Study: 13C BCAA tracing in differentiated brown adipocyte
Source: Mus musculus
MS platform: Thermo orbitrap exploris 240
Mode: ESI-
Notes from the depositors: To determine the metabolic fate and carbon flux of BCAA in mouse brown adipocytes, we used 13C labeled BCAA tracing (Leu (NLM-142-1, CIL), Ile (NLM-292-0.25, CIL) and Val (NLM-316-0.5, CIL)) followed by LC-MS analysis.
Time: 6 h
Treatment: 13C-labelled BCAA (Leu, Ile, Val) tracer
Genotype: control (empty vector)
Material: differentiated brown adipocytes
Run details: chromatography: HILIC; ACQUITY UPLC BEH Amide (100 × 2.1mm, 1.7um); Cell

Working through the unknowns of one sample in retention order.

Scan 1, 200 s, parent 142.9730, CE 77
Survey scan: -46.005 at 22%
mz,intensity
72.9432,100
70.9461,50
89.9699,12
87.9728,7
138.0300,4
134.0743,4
Reads as inorganic or metal-containing ion.

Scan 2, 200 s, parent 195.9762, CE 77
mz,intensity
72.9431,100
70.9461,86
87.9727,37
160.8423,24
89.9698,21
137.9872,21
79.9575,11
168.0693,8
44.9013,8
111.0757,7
Reads as inorganic or metal-containing ion.

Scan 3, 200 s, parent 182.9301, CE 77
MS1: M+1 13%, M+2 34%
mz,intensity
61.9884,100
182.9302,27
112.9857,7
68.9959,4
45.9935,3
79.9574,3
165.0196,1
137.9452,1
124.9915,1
Reads as inorganic or metal-containing ion.

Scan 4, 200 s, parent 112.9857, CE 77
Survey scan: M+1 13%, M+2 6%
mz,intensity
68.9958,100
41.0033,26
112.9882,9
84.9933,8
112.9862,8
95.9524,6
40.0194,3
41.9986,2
Precursor loses CO2 to 68.9958. Low-mass fragments fit 41.0033 C2HO-.

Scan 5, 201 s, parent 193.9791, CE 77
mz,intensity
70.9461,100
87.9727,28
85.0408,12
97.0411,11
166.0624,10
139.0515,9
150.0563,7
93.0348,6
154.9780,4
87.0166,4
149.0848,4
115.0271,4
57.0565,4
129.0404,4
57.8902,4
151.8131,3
No annotation.

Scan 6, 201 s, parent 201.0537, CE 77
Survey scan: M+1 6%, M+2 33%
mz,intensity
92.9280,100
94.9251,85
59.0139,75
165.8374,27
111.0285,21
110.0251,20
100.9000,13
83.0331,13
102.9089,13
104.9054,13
Best ion formula, uncertain: C6H14ClO5-. Another ion of the same compound would help confirm this. Some main peaks are unassigned, so the spectrum may be mixed.

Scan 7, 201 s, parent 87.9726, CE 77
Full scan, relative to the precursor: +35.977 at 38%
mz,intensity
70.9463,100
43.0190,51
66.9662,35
Reads as inorganic or metal-containing ion. A better scan would help confirm this.

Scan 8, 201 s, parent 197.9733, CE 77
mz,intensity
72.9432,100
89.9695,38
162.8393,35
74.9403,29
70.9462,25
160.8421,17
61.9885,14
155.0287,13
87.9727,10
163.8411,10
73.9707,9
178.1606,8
Reads as inorganic or metal-containing ion.

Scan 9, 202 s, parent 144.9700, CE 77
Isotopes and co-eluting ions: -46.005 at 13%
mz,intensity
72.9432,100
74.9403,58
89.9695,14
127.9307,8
Reads as inorganic or metal-containing ion.

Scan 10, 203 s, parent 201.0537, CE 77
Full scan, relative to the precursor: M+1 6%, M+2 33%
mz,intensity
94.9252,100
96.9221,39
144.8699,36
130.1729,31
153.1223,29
Best ion formula, uncertain: C6H14ClO5-. Another ion of the same compound would help confirm this. Some main peaks are unassigned, so the spectrum may be mixed.

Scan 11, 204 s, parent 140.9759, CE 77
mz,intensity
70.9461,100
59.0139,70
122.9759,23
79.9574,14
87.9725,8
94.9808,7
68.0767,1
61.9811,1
Reads as inorganic or metal-containing ion.

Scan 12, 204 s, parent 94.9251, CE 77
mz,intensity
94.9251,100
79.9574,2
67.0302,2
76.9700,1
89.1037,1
Reads as inorganic or metal-containing ion. A better scan would help confirm this.

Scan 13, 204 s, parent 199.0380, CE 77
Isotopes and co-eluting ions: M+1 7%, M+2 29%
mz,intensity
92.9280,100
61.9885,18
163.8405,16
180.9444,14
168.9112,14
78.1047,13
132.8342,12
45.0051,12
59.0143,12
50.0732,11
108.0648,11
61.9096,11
Reads as inorganic or metal-containing ion.

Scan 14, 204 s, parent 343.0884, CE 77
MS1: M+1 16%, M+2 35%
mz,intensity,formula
229.1348,100,C14H17N2O-
98.0248,32,C4H4NO2-
307.1127,30,C15H19N2O3S- (HCl lost)
233.0932,28,C12H13N2O3-
70.9463,6,
137.0723,6,C7H9N2O-
134.0614,6,C8H8NO- from *NC(=O)Cc1ccccc1
72.9432,6,
115.0515,4,C4H7N2O2-
189.1045,4,
83.0254,4,
116.0044,3,
91.0555,3,
87.9727,2,
75.9448,2,
52.0777,2,
65.0397,2,
78.0529,2,
[M+Cl]- of C15H20N2O3S, probably benzylpenilloic acid, CC1(C)SC(CNC(=O)Cc2ccccc2)NC1C(=O)O. Another ion of the same compound would help confirm this.

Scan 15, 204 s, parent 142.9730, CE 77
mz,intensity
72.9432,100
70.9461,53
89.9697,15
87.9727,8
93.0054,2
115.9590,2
Reads as inorganic or metal-containing ion.

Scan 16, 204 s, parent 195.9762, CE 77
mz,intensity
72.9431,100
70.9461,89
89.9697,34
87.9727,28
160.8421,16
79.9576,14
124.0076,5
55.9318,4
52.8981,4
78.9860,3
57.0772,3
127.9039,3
Reads as inorganic or metal-containing ion.

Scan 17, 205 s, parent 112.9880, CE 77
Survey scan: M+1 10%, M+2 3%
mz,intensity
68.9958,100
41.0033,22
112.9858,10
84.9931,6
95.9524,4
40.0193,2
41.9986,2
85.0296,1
Likely formula C4H2O4 ([M-H]-, ion C4HO4-).

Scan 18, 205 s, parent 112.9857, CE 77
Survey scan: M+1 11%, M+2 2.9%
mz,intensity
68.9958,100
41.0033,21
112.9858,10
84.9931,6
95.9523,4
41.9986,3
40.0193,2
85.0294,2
Precursor loses CO2 to 68.9958. Low-mass fragments fit 41.0033 C2HO-.

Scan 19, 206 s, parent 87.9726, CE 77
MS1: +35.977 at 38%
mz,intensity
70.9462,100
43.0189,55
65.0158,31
Reads as inorganic or metal-containing ion. A better scan would help confirm this.

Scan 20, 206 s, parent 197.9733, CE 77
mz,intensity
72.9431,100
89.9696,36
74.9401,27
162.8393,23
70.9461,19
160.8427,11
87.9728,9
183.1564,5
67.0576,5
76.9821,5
Reads as inorganic or metal-containing ion.

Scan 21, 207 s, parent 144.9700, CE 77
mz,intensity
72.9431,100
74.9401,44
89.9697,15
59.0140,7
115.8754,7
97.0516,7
Reads as inorganic or metal-containing ion.

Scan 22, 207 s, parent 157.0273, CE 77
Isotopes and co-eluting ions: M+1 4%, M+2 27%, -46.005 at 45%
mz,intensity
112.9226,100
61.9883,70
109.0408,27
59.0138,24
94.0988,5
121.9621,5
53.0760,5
Reads as inorganic or metal-containing ion. A better scan would help confirm this.

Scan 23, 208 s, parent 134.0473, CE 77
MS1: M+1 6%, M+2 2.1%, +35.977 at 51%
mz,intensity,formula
134.0473,100,precursor
107.0364,11,C4H3N4- (HCN lost)
99.9259,4,
92.0255,3,C4H2N3- (CH2N2 lost)
65.0145,2,C3HN2- (C2H3N3 lost)
[M-H]- of C5H5N5, probably Adenine, Nc1nc[nH]c2ncnc1-2.
Structure candidates for C5H5N5 [M-H]-, most likely first: Adenine, Nc1nc[nH]c2ncnc1-2: 75% | other: 25%

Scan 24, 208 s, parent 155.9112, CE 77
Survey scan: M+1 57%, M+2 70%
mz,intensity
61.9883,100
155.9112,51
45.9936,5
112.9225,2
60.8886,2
Reads as inorganic or metal-containing ion. A better scan would help confirm this.

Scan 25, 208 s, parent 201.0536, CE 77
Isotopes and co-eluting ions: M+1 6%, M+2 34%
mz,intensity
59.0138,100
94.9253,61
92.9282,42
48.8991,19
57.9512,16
Best ion formula, uncertain: C6H14ClO5-. Another ion of the same compound would help confirm this. Some main peaks are unassigned, so the spectrum may be mixed.
